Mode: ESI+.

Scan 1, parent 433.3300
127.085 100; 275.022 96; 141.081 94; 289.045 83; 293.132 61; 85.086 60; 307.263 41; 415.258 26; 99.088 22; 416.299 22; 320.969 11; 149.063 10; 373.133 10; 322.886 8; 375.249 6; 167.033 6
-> Tentative composition C27H45O4+. This scan alone may not settle the call. Some main peaks are unassigned, so the spectrum may be mixed. RT = 13.9 min

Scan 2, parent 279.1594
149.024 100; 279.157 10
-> Ion C16H23O4+, likely [M+H]+ of C16H22O4; structure open. Likely class: Benzene and substituted derivatives. RT = 13.9 min.
Chance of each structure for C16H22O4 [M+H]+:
  Dibutyl phthalate, CCCCOC(=O)c1ccccc1C(=O)OCCCC, p=0.09
  Diisobutyl phthalate, CC(C)COC(=O)c1ccccc1C(=O)OCC(C)C, p=0.07
  Octyl hydrogen phthalate, CCCCCCCCOC(=O)c1ccccc1C(=O)O, p=0.07
  none of these, p=0.77
Peaks:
  m/z 149.024 C8H5O3+
  m/z 279.157 C16H23O4+ (precursor)

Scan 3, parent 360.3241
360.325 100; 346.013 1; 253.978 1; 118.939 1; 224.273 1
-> Tentative composition C22H43NNaO+. Another ion of the same compound would help confirm this. RT = 13.9 min

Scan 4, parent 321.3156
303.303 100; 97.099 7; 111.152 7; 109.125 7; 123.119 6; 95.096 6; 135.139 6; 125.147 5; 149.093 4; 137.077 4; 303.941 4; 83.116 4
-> Composition C22H41O+; not identified further. This scan alone may not settle the call. RT = 13.9 min

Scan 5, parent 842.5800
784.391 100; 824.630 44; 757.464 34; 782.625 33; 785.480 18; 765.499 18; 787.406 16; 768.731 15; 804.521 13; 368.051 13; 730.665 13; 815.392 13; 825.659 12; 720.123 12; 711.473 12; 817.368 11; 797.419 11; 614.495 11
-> Tentative composition C50H76N5O6+. Another ion of the same compound would help confirm this. RT = 14.1 min

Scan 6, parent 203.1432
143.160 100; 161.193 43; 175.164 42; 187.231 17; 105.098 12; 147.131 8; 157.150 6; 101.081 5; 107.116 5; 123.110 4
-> Tentative composition C14H19O+. This scan alone may not settle the call. RT = 14.2 min

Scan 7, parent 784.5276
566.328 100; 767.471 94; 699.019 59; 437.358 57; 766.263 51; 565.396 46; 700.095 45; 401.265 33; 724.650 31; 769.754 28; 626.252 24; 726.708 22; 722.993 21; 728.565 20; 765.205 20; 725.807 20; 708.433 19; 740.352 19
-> Tentative composition C48H70N3O6+. Another ion of the same compound would help confirm this. RT = 14.2 min

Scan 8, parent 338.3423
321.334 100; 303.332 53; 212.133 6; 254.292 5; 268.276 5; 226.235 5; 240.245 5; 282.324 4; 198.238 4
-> Composition C22H44NO+; not identified further. This scan alone may not settle the call. Some main peaks are unassigned, so the spectrum may be mixed. RT = 14.3 min

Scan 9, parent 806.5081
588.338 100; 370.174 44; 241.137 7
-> Tentative composition C48H69N3NaO6+. This scan alone may not settle the call. RT = 14.4 min

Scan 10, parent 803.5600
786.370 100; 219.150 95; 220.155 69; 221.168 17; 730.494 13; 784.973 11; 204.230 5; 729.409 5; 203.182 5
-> Tentative composition C48H73N4O6+. The selected precursor is its M+2 isotope peak. RT = 14.4 min

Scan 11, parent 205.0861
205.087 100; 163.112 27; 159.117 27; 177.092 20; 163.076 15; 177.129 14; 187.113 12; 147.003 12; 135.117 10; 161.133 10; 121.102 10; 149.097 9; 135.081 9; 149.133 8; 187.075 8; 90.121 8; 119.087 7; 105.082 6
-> Tentative composition C12H13O3+. This scan alone may not settle the call. RT = 14.4 min

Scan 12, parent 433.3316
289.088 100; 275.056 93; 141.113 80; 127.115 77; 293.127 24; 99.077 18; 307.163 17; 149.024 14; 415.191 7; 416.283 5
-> Tentative composition C27H45O4+. This scan alone may not settle the call. Some main peaks are unassigned, so the spectrum may be mixed. RT = 14.5 min

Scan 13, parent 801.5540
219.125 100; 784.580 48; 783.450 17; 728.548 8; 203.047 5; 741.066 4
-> [M+NH4]+ of C48H69N3O6; best candidate, uncertain: Irganox 3114, CC(C)(C)c1cc(Cn2c(=O)n(Cc3cc(C(C)(C)C)c(O)c(C(C)(C)C)c3)c(=O)n(Cc3cc(C(C)(C)C)c(O)c(C(C)(C)C)c3)c2=O)cc(C(C)(C)C)c1O. This scan alone may not settle the call. RT = 14.5 min.
Chance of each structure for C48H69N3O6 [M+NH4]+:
  Irganox 3114, CC(C)(C)c1cc(Cn2c(=O)n(Cc3cc(C(C)(C)C)c(O)c(C(C)(C)C)c3)c(=O)n(Cc3cc(C(C)(C)C)c(O)c(C(C)(C)C)c3)c2=O)cc(C(C)(C)C)c1O, p=0.56
  none of these, p=0.44
Peaks:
  m/z 219.125 C11H15N4O+

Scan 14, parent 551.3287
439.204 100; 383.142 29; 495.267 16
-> [M+H]+ of C34H47O4P; best candidate, uncertain: bis(2,4-ditert-butylphenyl) phenyl phosphate, CC(C)(C)c1ccc(OP(=O)(Oc2ccccc2)Oc2ccc(C(C)(C)C)cc2C(C)(C)C)c(C(C)(C)C)c1. Likely class: Organic phosphoric acids and derivatives. RT = 14.9 min.
Chance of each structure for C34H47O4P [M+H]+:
  bis(2,4-ditert-butylphenyl) phenyl phosphate, CC(C)(C)c1ccc(OP(=O)(Oc2ccccc2)Oc2ccc(C(C)(C)C)cc2C(C)(C)C)c(C(C)(C)C)c1, p=0.55
  none of these, p=0.45
Peaks:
  m/z 383.142 C22H24O4P+
  m/z 439.204 C26H32O4P+
  m/z 495.267 C30H40O4P+ (loss of C4H8)

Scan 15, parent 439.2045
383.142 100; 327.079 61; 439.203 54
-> Ion C26H32O4P+, likely [M+H]+ of C26H31O4P; structure open. RT = 15.0 min.
Chance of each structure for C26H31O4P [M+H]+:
  bis(4-tert-butylphenyl) phenyl phosphate, CC(C)(C)c1ccc(OP(=O)(Oc2ccccc2)Oc2ccc(C(C)(C)C)cc2)cc1, p=0.30
  bis(2-tert-butylphenyl) phenyl phosphate, CC(C)(C)c1ccccc1OP(=O)(Oc1ccccc1)Oc1ccccc1C(C)(C)C, p=0.12
  (2,4-ditert-butylphenyl) diphenyl phosphate, CC(C)(C)c1ccc(OP(=O)(Oc2ccccc2)Oc2ccccc2)c(C(C)(C)C)c1, p=0.03
  none of these, p=0.55
Peaks:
  m/z 327.079 C18H16O4P+
  m/z 383.142 C22H24O4P+ (loss of C4H8)
  m/z 439.203 C26H32O4P+ (precursor)

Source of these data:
Acquired on: LTQ Velos ETD
Run type: pooled QC
Method: LC-MS/MS lipidomics, positive mode
Dataset: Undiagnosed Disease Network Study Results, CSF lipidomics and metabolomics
